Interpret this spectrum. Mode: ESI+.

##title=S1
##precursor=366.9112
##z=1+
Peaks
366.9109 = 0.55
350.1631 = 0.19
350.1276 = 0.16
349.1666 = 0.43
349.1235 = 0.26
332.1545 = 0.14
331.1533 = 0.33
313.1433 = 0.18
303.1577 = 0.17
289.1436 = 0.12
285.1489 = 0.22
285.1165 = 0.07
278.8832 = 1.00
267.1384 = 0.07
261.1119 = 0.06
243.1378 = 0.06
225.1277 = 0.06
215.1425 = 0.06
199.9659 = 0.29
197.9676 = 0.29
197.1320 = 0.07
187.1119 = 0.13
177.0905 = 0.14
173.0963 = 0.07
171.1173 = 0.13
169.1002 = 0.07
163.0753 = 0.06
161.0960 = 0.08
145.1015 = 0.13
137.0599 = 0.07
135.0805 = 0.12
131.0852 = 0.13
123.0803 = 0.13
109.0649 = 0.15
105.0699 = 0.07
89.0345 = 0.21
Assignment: Small ions: 145.1015 C11H13+, 137.0599 C8H9O2+, 135.0805 C9H11O+, 131.0852 C10H11+, 123.0803 C8H11O+, 109.0649 C7H9O+, 105.0699 C8H9+. No formula scored well. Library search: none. Eluted at 4.5 min.

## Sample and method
Source given for the study: environmental samples
Mass spectrometer: Q Exactive
Method: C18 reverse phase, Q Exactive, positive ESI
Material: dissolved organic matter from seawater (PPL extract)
Extract: solid phase extraction (PPL), methanol
Study: Lab ETNP 2017 and 2018
